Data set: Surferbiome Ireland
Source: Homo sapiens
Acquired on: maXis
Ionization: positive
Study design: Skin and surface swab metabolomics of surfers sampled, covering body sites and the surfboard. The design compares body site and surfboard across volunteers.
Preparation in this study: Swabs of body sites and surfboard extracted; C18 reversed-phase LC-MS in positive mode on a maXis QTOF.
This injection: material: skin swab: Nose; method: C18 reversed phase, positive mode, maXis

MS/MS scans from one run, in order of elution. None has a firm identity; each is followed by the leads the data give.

{"spectrum_id": "S1", "pepmass": 166.0863, "rt_sec": 51, "ms2": [[84.9612,456],[95.0467,373],[100.0925,340],[103.0526,738],[105.0325,423,"C7H5O+ loss of C2H7NO"],[108.0382,390],[109.1361,340],[119.8839,547],[120.0809,10000,"C8H10N+ loss of CH2O2"],[121.0821,945],[123.0385,381],[125.0554,489],[125.0710,415],[131.0493,406,"C9H7O+ loss of H2O + NH3"],[139.0417,464],[147.0820,448],[148.0406,365],[148.1083,481],[149.0218,315],[149.0576,2803],[150.0768,406],[166.0866,4495,"precursor"]]}
Assignment: C9H12NO2+; most likely C9H11NO2 as [M+H]+. No structure assigned.
Structure candidates for C9H11NO2 [M+H]+, most likely first: Phenylalanine, NC(Cc1ccccc1)C(=O)O, p=11%; other, p=89%

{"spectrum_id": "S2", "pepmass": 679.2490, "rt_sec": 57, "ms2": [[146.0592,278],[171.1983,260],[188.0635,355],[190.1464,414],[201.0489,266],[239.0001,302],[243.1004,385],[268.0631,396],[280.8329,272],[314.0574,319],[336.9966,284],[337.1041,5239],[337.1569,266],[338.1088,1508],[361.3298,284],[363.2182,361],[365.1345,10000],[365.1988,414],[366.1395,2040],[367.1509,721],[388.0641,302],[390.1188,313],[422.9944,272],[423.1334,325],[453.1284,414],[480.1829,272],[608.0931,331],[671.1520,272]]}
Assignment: Candidate ion formulas, none certain: C33H40N2NaO12+ (90% of fragment height).

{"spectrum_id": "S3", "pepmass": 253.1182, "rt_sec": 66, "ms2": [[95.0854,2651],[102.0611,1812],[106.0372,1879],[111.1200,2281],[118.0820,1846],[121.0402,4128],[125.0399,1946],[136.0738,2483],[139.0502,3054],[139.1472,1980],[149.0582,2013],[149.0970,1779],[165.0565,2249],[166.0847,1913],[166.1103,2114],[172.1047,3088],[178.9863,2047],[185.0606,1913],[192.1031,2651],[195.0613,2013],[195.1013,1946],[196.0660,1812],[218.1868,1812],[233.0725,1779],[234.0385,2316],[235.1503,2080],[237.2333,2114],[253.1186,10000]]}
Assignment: Best ion formula, uncertain: C12H17N2O4+. This spectrum alone may not be enough to confirm it.

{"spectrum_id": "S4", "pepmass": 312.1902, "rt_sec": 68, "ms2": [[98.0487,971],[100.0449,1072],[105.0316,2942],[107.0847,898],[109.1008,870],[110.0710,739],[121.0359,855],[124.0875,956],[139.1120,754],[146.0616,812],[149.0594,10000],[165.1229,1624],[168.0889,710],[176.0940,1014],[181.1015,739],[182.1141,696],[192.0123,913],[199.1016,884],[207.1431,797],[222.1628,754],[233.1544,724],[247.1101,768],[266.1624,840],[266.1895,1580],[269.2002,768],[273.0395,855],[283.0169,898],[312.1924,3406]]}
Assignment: Fragments with one fitting formula: 165.1229 C6H17N2O3+, 139.1120 C9H15O+, 110.0710 C5H8N3+, 109.1008 C8H13+, 107.0847 C8H11+.

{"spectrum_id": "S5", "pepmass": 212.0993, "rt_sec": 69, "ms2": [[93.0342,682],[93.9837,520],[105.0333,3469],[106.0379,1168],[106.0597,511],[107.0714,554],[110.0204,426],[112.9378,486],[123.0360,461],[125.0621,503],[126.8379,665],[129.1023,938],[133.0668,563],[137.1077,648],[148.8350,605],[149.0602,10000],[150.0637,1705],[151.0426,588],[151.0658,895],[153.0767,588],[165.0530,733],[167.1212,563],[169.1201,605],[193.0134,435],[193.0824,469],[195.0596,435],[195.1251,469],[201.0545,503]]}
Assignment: Fragments with one fitting formula: 137.1077 C8H13N2+.

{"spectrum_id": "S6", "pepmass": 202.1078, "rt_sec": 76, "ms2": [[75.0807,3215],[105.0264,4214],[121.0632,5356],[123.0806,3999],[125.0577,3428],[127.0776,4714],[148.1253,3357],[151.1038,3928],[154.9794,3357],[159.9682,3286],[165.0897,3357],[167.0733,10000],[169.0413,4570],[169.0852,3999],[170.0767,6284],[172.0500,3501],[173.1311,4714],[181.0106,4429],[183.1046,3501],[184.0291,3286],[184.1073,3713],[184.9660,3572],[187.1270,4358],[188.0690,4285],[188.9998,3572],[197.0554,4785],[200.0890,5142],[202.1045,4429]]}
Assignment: Best ion formula, uncertain: C9H16NO4+. Much of the strong signal is not assigned to this ion.

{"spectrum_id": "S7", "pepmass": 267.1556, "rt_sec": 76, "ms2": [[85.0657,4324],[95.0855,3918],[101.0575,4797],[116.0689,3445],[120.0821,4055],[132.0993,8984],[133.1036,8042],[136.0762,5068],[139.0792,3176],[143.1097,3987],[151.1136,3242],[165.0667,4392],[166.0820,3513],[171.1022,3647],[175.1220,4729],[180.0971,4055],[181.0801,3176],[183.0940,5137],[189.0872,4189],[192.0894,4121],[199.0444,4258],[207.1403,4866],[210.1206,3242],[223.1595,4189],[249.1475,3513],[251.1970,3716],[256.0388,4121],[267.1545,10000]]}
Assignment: Fragments with one fitting formula: 171.1022 C9H15O3+, 95.0855 C7H11+, 85.0657 C5H9O+.

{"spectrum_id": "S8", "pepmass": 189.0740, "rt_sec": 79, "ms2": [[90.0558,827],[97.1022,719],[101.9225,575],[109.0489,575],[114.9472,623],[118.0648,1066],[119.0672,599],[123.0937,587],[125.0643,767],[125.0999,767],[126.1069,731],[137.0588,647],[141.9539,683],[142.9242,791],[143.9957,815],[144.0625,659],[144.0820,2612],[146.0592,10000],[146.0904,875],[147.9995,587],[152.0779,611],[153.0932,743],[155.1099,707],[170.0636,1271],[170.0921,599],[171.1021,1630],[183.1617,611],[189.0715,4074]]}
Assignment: Fragments with one fitting formula: 109.0489 C3H9O4+.
